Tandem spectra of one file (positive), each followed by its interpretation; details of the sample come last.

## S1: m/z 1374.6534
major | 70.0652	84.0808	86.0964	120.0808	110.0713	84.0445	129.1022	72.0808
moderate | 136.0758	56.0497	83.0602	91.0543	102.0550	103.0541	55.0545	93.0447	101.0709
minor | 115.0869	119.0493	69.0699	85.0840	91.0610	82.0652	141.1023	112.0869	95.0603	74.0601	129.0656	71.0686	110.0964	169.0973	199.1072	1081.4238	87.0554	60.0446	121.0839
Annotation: Fragments with one fitting formula: 136.0758 C8H10NO+, 129.1022 C6H13N2O+, 120.0808 C8H10N+, 110.0713 C5H8N3+, 103.0541 C8H7+, 102.0550 C4H8NO2+, 101.0709 C4H9N2O+, 93.0447 C5H5N2+, 91.0543 C7H7+, 86.0964 C5H12N+, 84.0808 C5H10N+, 84.0445 C4H6NO+, 83.0602 C4H7N2+, 72.0808 C4H10N+, 70.0652 C4H8N+, 56.0497 C3H6N+, 55.0545 C4H7+. No formula scored well. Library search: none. Eluted at 320 s.

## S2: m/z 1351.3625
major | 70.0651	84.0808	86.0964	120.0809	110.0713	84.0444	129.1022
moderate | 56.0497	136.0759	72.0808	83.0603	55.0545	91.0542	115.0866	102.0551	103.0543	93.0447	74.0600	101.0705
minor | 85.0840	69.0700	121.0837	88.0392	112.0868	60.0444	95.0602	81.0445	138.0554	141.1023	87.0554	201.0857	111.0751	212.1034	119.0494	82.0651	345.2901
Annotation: Fragments with one fitting formula: 136.0759 C8H10NO+, 129.1022 C6H13N2O+, 120.0809 C8H10N+, 115.0866 C5H11N2O+, 110.0713 C5H8N3+, 103.0543 C8H7+, 102.0551 C4H8NO2+, 101.0705 C4H9N2O+, 93.0447 C5H5N2+, 91.0542 C7H7+, 86.0964 C5H12N+, 84.0808 C5H10N+, 84.0444 C4H6NO+, 83.0603 C4H7N2+, 74.0600 C3H8NO+, 72.0808 C4H10N+, 70.0651 C4H8N+, 56.0497 C3H6N+, 55.0545 C4H7+. No formula scored well. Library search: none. Eluted at 321 s.

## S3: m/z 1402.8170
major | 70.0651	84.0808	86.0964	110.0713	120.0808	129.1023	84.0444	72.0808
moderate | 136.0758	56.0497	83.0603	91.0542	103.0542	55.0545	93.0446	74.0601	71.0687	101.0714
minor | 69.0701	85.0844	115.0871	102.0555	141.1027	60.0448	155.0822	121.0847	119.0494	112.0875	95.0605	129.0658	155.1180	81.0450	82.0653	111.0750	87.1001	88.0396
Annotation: C74H108N13O14+; most likely C37H52N6O7 as [2M+NH4]+. No structure assigned. Another ion of the same compound would help confirm this. Eluted at 321 s.
Annotated peaks: m/z 55.0545 C4H7+ | m/z 56.0497 C3H6N+ | m/z 69.0701 C5H9+ | m/z 70.0651 C4H8N+ | m/z 72.0808 C4H10N+ | m/z 74.0601 C3H8NO+ | m/z 83.0603 C4H7N2+ | m/z 84.0444 C4H6NO+ | m/z 84.0808 C5H10N+ | m/z 86.0964 C5H12N+ | m/z 91.0542 C7H7+ | m/z 93.0446 C5H5N2+ | m/z 101.0714 C4H9N2O+ | m/z 102.0555 C4H8NO2+ | m/z 103.0542 C8H7+ | m/z 110.0713 C5H8N3+ | m/z 115.0871 C5H11N2O+ | m/z 120.0808 C8H10N+ | m/z 129.1023 C6H13N2O+ | m/z 136.0758 C8H10NO+

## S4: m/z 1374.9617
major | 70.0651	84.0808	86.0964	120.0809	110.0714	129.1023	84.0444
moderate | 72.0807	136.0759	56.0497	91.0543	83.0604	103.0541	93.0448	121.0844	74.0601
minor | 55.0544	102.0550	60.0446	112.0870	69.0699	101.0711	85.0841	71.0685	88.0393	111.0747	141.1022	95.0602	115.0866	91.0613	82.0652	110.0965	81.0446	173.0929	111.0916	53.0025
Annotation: Fragments with one fitting formula: 136.0759 C8H10NO+, 129.1023 C6H13N2O+, 120.0809 C8H10N+, 110.0714 C5H8N3+, 103.0541 C8H7+, 93.0448 C5H5N2+, 91.0543 C7H7+, 86.0964 C5H12N+, 84.0808 C5H10N+, 84.0444 C4H6NO+, 83.0604 C4H7N2+, 74.0601 C3H8NO+, 72.0807 C4H10N+, 70.0651 C4H8N+, 56.0497 C3H6N+. No formula scored well. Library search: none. Eluted at 321 s.

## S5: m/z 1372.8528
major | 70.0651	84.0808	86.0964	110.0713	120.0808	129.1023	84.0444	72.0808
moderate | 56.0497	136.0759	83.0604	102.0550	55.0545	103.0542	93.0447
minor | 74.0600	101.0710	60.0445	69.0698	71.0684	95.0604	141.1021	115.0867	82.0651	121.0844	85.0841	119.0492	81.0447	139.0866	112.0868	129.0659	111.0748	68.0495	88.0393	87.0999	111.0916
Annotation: Fragments with one fitting formula: 136.0759 C8H10NO+, 129.1023 C6H13N2O+, 120.0808 C8H10N+, 110.0713 C5H8N3+, 103.0542 C8H7+, 102.0550 C4H8NO2+, 93.0447 C5H5N2+, 86.0964 C5H12N+, 84.0808 C5H10N+, 84.0444 C4H6NO+, 83.0604 C4H7N2+, 72.0808 C4H10N+, 70.0651 C4H8N+, 56.0497 C3H6N+, 55.0545 C4H7+. No formula scored well. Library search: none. Eluted at 321 s.

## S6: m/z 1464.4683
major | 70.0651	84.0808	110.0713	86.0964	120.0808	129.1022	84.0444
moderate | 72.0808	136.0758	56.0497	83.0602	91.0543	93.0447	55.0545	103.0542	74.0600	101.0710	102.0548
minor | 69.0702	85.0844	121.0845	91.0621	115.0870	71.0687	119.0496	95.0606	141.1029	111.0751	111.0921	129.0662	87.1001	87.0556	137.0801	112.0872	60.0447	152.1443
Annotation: Fragments with one fitting formula: 136.0758 C8H10NO+, 129.1022 C6H13N2O+, 120.0808 C8H10N+, 110.0713 C5H8N3+, 103.0542 C8H7+, 102.0548 C4H8NO2+, 101.0710 C4H9N2O+, 93.0447 C5H5N2+, 91.0543 C7H7+, 86.0964 C5H12N+, 84.0808 C5H10N+, 84.0444 C4H6NO+, 83.0602 C4H7N2+, 74.0600 C3H8NO+, 72.0808 C4H10N+, 70.0651 C4H8N+, 56.0497 C3H6N+, 55.0545 C4H7+. No formula scored well. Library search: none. Eluted at 322 s.

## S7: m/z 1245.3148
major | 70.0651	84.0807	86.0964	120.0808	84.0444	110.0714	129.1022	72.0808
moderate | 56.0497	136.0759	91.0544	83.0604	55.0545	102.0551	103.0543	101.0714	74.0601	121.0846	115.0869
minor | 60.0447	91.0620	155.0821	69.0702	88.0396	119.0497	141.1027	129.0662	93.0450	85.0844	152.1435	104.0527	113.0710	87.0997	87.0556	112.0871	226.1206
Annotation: Fragments with one fitting formula: 136.0759 C8H10NO+, 129.1022 C6H13N2O+, 120.0808 C8H10N+, 115.0869 C5H11N2O+, 110.0714 C5H8N3+, 103.0543 C8H7+, 102.0551 C4H8NO2+, 101.0714 C4H9N2O+, 91.0544 C7H7+, 86.0964 C5H12N+, 84.0807 C5H10N+, 84.0444 C4H6NO+, 83.0604 C4H7N2+, 74.0601 C3H8NO+, 72.0808 C4H10N+, 70.0651 C4H8N+, 56.0497 C3H6N+, 55.0545 C4H7+. No formula scored well. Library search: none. Eluted at 322 s.

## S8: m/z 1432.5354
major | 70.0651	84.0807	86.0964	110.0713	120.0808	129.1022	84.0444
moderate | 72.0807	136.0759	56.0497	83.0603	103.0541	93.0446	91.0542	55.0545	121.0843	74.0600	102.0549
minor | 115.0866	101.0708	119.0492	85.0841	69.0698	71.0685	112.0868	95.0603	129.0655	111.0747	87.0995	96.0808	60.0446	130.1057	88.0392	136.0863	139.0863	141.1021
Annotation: Fragments with one fitting formula: 136.0759 C8H10NO+, 129.1022 C6H13N2O+, 120.0808 C8H10N+, 110.0713 C5H8N3+, 103.0541 C8H7+, 102.0549 C4H8NO2+, 93.0446 C5H5N2+, 91.0542 C7H7+, 86.0964 C5H12N+, 84.0807 C5H10N+, 84.0444 C4H6NO+, 83.0603 C4H7N2+, 74.0600 C3H8NO+, 72.0807 C4H10N+, 70.0651 C4H8N+, 56.0497 C3H6N+, 55.0545 C4H7+. No formula scored well. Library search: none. Eluted at 322 s.

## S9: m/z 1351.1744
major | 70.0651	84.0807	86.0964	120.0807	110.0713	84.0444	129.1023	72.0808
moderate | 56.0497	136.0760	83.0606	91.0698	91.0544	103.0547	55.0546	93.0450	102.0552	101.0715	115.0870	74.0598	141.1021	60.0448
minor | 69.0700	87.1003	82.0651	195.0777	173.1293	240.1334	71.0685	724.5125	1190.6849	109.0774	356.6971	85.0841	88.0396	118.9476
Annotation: Fragments with one fitting formula: 141.1021 C7H13N2O+, 136.0760 C8H10NO+, 129.1023 C6H13N2O+, 120.0807 C8H10N+, 115.0870 C5H11N2O+, 110.0713 C5H8N3+, 103.0547 C8H7+, 102.0552 C4H8NO2+, 101.0715 C4H9N2O+, 93.0450 C5H5N2+, 91.0544 C7H7+, 86.0964 C5H12N+, 84.0807 C5H10N+, 84.0444 C4H6NO+, 83.0606 C4H7N2+, 74.0598 C3H8NO+, 72.0808 C4H10N+, 70.0651 C4H8N+, 60.0448 C2H6NO+, 56.0497 C3H6N+, 55.0546 C4H7+. No formula scored well. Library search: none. Eluted at 323 s.

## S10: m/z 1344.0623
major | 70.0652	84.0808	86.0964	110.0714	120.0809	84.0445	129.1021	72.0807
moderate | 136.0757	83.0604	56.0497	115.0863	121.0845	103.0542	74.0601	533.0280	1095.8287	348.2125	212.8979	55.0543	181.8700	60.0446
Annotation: Fragments with one fitting formula: 136.0757 C8H10NO+, 129.1021 C6H13N2O+, 120.0809 C8H10N+, 115.0863 C5H11N2O+, 110.0714 C5H8N3+, 103.0542 C8H7+, 86.0964 C5H12N+, 84.0808 C5H10N+, 84.0445 C4H6NO+, 83.0604 C4H7N2+, 74.0601 C3H8NO+, 72.0807 C4H10N+, 70.0652 C4H8N+, 60.0446 C2H6NO+, 56.0497 C3H6N+, 55.0543 C4H7+. No formula scored well. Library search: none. Eluted at 323 s.

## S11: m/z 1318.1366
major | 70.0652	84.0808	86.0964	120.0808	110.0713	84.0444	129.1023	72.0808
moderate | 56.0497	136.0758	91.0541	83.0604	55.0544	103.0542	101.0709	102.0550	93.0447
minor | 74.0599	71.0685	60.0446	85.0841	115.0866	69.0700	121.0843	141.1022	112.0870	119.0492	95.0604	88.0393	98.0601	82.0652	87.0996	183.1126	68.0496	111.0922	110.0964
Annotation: Fragments with one fitting formula: 136.0758 C8H10NO+, 129.1023 C6H13N2O+, 120.0808 C8H10N+, 110.0713 C5H8N3+, 103.0542 C8H7+, 102.0550 C4H8NO2+, 101.0709 C4H9N2O+, 93.0447 C5H5N2+, 91.0541 C7H7+, 86.0964 C5H12N+, 84.0808 C5H10N+, 84.0444 C4H6NO+, 83.0604 C4H7N2+, 72.0808 C4H10N+, 70.0652 C4H8N+, 56.0497 C3H6N+, 55.0544 C4H7+. No formula scored well. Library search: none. Eluted at 323 s.

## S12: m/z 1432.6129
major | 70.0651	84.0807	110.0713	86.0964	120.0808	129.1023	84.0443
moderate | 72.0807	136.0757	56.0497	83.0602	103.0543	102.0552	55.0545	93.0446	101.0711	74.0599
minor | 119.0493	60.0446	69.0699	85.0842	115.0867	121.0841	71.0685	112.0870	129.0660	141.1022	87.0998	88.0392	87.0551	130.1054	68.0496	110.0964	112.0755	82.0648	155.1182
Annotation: Fragments with one fitting formula: 136.0757 C8H10NO+, 129.1023 C6H13N2O+, 120.0808 C8H10N+, 110.0713 C5H8N3+, 103.0543 C8H7+, 102.0552 C4H8NO2+, 101.0711 C4H9N2O+, 93.0446 C5H5N2+, 86.0964 C5H12N+, 84.0807 C5H10N+, 84.0443 C4H6NO+, 83.0602 C4H7N2+, 74.0599 C3H8NO+, 72.0807 C4H10N+, 70.0651 C4H8N+, 56.0497 C3H6N+, 55.0545 C4H7+. No formula scored well. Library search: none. Eluted at 323 s.

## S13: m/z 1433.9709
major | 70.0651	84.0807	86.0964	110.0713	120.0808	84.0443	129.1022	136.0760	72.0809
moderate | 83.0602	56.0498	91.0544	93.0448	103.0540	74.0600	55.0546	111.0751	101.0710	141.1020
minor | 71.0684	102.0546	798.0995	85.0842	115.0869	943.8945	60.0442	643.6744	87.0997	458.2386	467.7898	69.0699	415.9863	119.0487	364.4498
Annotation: Fragments with one fitting formula: 141.1020 C7H13N2O+, 136.0760 C8H10NO+, 129.1022 C6H13N2O+, 120.0808 C8H10N+, 110.0713 C5H8N3+, 103.0540 C8H7+, 101.0710 C4H9N2O+, 93.0448 C5H5N2+, 91.0544 C7H7+, 86.0964 C5H12N+, 84.0807 C5H10N+, 84.0443 C4H6NO+, 83.0602 C4H7N2+, 74.0600 C3H8NO+, 72.0809 C4H10N+, 70.0651 C4H8N+, 56.0498 C3H6N+, 55.0546 C4H7+. No formula scored well. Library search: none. Eluted at 324 s.

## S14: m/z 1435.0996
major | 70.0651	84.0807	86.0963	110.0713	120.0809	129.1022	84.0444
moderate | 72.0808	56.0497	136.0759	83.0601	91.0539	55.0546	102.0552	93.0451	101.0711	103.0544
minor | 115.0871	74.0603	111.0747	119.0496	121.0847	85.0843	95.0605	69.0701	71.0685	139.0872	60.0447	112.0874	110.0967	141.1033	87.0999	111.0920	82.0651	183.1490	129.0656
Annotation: Fragments with one fitting formula: 136.0759 C8H10NO+, 129.1022 C6H13N2O+, 120.0809 C8H10N+, 110.0713 C5H8N3+, 103.0544 C8H7+, 102.0552 C4H8NO2+, 101.0711 C4H9N2O+, 93.0451 C5H5N2+, 91.0539 C7H7+, 86.0963 C5H12N+, 84.0807 C5H10N+, 84.0444 C4H6NO+, 83.0601 C4H7N2+, 72.0808 C4H10N+, 70.0651 C4H8N+, 56.0497 C3H6N+, 55.0546 C4H7+. No formula scored well. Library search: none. Eluted at 324 s.

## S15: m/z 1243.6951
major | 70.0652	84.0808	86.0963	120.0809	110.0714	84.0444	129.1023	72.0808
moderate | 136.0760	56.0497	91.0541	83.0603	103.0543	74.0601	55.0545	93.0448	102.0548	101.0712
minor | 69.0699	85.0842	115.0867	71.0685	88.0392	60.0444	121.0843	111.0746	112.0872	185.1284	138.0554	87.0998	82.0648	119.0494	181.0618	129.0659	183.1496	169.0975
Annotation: Fragments with one fitting formula: 136.0760 C8H10NO+, 129.1023 C6H13N2O+, 120.0809 C8H10N+, 110.0714 C5H8N3+, 103.0543 C8H7+, 102.0548 C4H8NO2+, 101.0712 C4H9N2O+, 93.0448 C5H5N2+, 91.0541 C7H7+, 86.0963 C5H12N+, 84.0808 C5H10N+, 84.0444 C4H6NO+, 83.0603 C4H7N2+, 74.0601 C3H8NO+, 72.0808 C4H10N+, 70.0652 C4H8N+, 56.0497 C3H6N+, 55.0545 C4H7+. No formula scored well. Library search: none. Eluted at 324 s.

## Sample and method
Species: Mus musculus
MS platform: Q Exactive
Preparation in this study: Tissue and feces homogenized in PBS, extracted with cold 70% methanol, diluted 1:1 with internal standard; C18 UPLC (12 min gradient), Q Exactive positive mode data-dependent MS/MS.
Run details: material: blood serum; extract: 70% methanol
Data set: BAAT knockout mouse metabolome
